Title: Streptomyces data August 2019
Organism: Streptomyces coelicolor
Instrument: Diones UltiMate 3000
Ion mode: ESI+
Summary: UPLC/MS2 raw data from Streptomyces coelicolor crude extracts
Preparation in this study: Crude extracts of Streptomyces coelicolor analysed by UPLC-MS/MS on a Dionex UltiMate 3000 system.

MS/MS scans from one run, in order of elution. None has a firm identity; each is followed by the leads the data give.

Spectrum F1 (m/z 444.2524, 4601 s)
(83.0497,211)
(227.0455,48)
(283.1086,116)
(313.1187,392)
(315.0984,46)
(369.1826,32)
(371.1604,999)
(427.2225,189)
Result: Ion C22H39NO6P+, likely [M+NH4]+ of C22H35O6P; structure open. (p = 0.76).
Possible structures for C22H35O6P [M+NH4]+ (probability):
  CC1(C)OCC2(CO1)COP(=O)(Oc1ccc(C(C)(C)C)cc1C(C)(C)C)OC2 (in silico) (0.12)
  something else (0.88)
Fragment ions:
  83.0497 C5H7O+
  227.0455 C10H12O4P+
  283.1086 C14H20O4P+
  313.1187 C15H22O5P+
  315.0984 C14H20O6P+
  371.1604 C18H28O6P+ (loss of C4H11N)
  427.2225 C22H36O6P+ (loss of NH3)

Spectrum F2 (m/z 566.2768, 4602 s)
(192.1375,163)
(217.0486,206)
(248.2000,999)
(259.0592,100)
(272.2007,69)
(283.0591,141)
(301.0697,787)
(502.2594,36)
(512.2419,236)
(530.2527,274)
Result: Best ion formula, uncertain: C32H40NO8+. (p = 0.53).
Fragment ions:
  192.1375 C12H18NO+
  217.0486 C12H9O4+
  248.2000 C16H26NO+
  259.0592 C14H11O5+
  272.2007 C18H26NO+
  283.0591 C16H11O5+
  301.0697 C16H13O6+
  512.2419 C32H34NO5+ (loss of 3 H2O)
  530.2527 C32H36NO6+ (loss of 2 H2O)

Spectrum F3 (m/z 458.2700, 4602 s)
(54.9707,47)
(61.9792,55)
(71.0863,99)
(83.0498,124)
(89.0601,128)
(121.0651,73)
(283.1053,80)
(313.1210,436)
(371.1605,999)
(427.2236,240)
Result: Small ions: 121.0651 C8H9O+, 89.0601 C4H9O2+, 83.0498 C5H7O+, 71.0863 C5H11+.

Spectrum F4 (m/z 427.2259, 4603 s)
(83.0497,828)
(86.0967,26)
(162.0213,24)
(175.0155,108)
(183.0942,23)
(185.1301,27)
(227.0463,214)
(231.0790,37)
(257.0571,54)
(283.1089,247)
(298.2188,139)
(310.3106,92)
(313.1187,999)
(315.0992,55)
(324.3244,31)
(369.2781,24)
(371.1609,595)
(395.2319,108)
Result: Best ion formula, uncertain: C22H36O6P+. (p = 0.56).
Fragment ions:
  83.0497 C5H7O+
  175.0155 C6H8O4P+
  227.0463 C10H12O4P+
  257.0571 C11H14O5P+
  283.1089 C14H20O4P+
  313.1187 C15H22O5P+
  315.0992 C14H20O6P+
  371.1609 C18H28O6P+ (loss of C4H8)

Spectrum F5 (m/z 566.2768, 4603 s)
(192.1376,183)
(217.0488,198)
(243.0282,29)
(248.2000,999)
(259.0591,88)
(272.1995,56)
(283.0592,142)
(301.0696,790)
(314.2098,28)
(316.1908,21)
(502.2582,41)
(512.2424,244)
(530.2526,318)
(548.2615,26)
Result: Best ion formula, uncertain: C32H40NO8+. (p = 0.53).
Fragment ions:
  192.1376 C12H18NO+
  217.0488 C12H9O4+
  248.2000 C16H26NO+
  259.0591 C14H11O5+
  272.1995 C18H26NO+
  283.0592 C16H11O5+
  301.0696 C16H13O6+
  502.2582 C31H36NO5+ (loss of CH2O2 + H2O)
  512.2424 C32H34NO5+ (loss of 3 H2O)
  530.2526 C32H36NO6+ (loss of 2 H2O)

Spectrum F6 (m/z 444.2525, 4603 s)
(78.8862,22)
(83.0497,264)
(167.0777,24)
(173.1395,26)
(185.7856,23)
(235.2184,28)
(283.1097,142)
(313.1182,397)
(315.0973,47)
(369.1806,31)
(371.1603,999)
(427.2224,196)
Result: Ion C22H39NO6P+, likely [M+NH4]+ of C22H35O6P; structure open. (p = 0.75).
Possible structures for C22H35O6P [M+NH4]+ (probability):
  CC1(C)OCC2(CO1)COP(=O)(Oc1ccc(C(C)(C)C)cc1C(C)(C)C)OC2 (in silico) (0.12)
  something else (0.88)
Fragment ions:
  83.0497 C5H7O+
  283.1097 C14H20O4P+
  313.1182 C15H22O5P+
  315.0973 C14H20O6P+
  371.1603 C18H28O6P+ (loss of C4H11N)
  427.2224 C22H36O6P+ (loss of NH3)

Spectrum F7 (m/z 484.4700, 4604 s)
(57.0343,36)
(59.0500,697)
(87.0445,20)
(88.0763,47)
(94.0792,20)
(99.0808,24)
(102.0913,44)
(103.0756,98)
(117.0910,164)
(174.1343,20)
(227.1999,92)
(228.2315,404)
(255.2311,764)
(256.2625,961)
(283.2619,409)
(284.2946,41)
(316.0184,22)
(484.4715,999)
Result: Best ion formula, uncertain: C30H62NO3+. A better scan would help confirm this. (p = 0.72).
Fragment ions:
  59.0500 C3H7O+
  88.0763 C4H10NO+
  102.0913 C5H12NO+
  103.0756 C5H11O2+
  117.0910 C6H13O2+
  227.1999 C14H27O2+
  228.2315 C14H30NO+
  255.2311 C16H31O2+
  256.2625 C16H34NO+
  283.2619 C18H35O2+
  284.2946 C18H38NO+
  484.4715 precursor

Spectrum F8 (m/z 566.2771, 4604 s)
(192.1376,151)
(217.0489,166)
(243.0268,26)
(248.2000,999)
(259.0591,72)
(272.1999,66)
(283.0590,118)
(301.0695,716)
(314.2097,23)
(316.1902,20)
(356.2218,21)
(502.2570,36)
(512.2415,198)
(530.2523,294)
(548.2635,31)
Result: Best ion formula, uncertain: C32H40NO8+. (p = 0.53).
Fragment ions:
  192.1376 C12H18NO+
  217.0489 C12H9O4+
  248.2000 C16H26NO+
  259.0591 C14H11O5+
  272.1999 C18H26NO+
  283.0590 C16H11O5+
  301.0695 C16H13O6+
  512.2415 C32H34NO5+ (loss of 3 H2O)
  530.2523 C32H36NO6+ (loss of 2 H2O)

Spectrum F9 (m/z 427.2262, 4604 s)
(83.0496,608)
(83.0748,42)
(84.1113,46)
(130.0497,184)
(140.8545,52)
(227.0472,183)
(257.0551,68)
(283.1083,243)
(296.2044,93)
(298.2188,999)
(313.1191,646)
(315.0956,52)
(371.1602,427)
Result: Small ions: 130.0497 C5H8NO3+, 83.0496 C5H7O+.

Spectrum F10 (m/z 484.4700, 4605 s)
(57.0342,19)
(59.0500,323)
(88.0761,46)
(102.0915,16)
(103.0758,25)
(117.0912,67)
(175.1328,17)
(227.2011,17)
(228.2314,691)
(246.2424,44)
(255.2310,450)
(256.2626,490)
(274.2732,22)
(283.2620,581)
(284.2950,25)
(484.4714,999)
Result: Best ion formula, uncertain: C30H62NO3+. (p = 0.75).
Fragment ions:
  59.0500 C3H7O+
  88.0761 C4H10NO+
  117.0912 C6H13O2+
  228.2314 C14H30NO+
  246.2424 C14H32NO2+
  255.2310 C16H31O2+
  256.2626 C16H34NO+
  283.2620 C18H35O2+
  484.4714 precursor

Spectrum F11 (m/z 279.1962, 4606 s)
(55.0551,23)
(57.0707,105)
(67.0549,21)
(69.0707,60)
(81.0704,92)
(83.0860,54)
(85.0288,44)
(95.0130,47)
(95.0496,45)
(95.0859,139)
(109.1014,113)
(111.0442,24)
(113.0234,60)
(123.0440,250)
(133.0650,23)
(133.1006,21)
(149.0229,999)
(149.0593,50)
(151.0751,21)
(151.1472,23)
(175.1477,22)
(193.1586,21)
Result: Composition C17H27O3+; not identified further.

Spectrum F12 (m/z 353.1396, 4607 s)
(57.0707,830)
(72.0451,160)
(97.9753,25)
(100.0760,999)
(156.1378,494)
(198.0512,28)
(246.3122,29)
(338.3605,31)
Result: Small ions: 100.0760 C5H10NO+, 72.0451 C3H6NO+.

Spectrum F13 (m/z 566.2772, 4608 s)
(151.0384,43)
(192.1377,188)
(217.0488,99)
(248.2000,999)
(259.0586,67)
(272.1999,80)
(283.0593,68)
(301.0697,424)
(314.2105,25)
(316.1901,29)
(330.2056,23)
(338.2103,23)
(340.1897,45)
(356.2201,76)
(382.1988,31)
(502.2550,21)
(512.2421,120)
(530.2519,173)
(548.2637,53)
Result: Best ion formula, uncertain: C32H40NO8+. (p = 0.53).
Fragment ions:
  151.0384 C8H7O3+
  192.1377 C12H18NO+
  217.0488 C12H9O4+
  248.2000 C16H26NO+
  259.0586 C14H11O5+
  272.1999 C18H26NO+
  283.0593 C16H11O5+
  301.0697 C16H13O6+
  340.1897 C21H26NO3+
  356.2201 C22H30NO3+
  512.2421 C32H34NO5+ (loss of 3 H2O)
  530.2519 C32H36NO6+ (loss of 2 H2O)
  548.2637 C32H38NO7+ (loss of H2O)

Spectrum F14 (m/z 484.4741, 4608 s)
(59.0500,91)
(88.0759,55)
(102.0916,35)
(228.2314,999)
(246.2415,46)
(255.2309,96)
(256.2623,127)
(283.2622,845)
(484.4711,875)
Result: Best ion formula, uncertain: C30H62NO3+. (p = 0.75).
Fragment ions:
  59.0500 C3H7O+
  88.0759 C4H10NO+
  228.2314 C14H30NO+
  246.2415 C14H32NO2+
  255.2309 C16H31O2+
  256.2623 C16H34NO+
  283.2622 C18H35O2+
  484.4711 precursor

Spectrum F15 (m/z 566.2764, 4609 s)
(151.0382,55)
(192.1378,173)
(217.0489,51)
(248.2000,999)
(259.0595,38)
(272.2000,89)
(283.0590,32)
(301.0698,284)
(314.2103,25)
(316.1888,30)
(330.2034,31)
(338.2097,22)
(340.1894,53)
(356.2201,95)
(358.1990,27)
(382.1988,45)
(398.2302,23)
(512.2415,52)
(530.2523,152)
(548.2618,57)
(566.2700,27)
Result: Best ion formula, uncertain: C32H40NO8+. (p = 0.53).
Fragment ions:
  151.0382 C8H7O3+
  192.1378 C12H18NO+
  217.0489 C12H9O4+
  248.2000 C16H26NO+
  272.2000 C18H26NO+
  301.0698 C16H13O6+
  340.1894 C21H26NO3+
  356.2201 C22H30NO3+
  382.1988 C23H28NO4+
  512.2415 C32H34NO5+ (loss of 3 H2O)
  530.2523 C32H36NO6+ (loss of 2 H2O)
  548.2618 C32H38NO7+ (loss of H2O)
  566.2700 precursor
